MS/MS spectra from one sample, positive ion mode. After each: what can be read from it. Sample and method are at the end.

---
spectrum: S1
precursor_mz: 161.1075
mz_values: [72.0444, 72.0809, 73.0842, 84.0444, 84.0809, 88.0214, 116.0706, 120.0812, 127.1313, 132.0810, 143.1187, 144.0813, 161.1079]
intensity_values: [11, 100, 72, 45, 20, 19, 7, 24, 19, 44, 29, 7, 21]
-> Ion C10H13N2+, likely [M+H]+ of C10H12N2; structure open. Eluted at 1067 s.

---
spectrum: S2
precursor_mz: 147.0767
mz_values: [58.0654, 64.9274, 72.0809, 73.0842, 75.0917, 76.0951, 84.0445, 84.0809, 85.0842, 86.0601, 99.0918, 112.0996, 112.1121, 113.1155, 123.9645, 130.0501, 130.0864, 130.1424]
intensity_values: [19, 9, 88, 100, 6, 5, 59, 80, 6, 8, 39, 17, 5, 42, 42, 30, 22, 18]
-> The ion is C5H11N2O3+. Eluted at 1063 s.

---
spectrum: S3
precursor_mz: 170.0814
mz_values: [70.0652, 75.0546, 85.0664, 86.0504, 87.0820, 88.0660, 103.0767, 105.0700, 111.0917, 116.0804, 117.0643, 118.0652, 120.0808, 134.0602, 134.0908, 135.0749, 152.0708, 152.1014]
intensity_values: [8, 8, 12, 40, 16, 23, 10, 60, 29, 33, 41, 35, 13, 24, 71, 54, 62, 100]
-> Best ion formula, uncertain: C8H12NO3+. Some main peaks are unassigned, so the spectrum may be mixed. Eluted at 1063 s.

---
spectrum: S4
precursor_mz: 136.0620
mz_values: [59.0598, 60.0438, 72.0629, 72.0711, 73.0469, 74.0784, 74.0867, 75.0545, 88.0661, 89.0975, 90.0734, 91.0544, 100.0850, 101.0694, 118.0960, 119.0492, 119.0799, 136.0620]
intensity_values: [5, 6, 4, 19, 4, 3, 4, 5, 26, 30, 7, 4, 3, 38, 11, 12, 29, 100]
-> Best ion formula, uncertain: C5H6N5+. Some main peaks are unassigned, so the spectrum may be mixed. Eluted at 1063 s.

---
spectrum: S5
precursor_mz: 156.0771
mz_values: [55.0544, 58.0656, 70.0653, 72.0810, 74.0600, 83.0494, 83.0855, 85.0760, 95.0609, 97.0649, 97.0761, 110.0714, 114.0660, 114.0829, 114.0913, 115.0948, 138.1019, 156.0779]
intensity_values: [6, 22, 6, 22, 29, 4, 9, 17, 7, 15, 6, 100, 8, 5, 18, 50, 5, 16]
annotation: ["C4H7+", "C3H8N+ loss of C3H2N2O2", "C4H8N+ loss of C2H2N2O2", "C4H10N+ loss of C2N2O2", "C3H8NO+ loss of C3H2N2O", "C5H7O+ loss of CH3N3O", null, "C4H9N2+ loss of C2HNO2", "C5H7N2+ loss of CH3NO2", null, "C5H9N2+ loss of CHNO2", "C5H8N3+ histidine immonium", "C4H8N3O+ loss of C2H2O", null, null, null, null, "C6H10N3O2+ (precursor)"]
-> Likely histidine, NC(Cc1c[nH]cn1)C(=O)O (C6H9N3O2, [M+H]+). Eluted at 1075 s.
Ranked candidates for C6H9N3O2 [M+H]+: histidine, NC(Cc1c[nH]cn1)C(=O)O: 0.89; other: 0.11

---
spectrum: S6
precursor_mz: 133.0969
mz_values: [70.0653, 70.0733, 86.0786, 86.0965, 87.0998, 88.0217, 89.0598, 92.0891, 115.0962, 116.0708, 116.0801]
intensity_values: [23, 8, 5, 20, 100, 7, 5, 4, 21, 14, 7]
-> The ion is C5H13N2O2+. Some main peaks are unassigned, so the spectrum may be mixed. Eluted at 1069 s.

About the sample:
Source: Mus musculus
Mass spectrometer: Q Exactive
Run details: material: bone marrow-derived macrophages; method: Q Exactive; 13C6-glucose labelling
Title: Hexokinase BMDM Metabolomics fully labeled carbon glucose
Keywords: Hexokinase
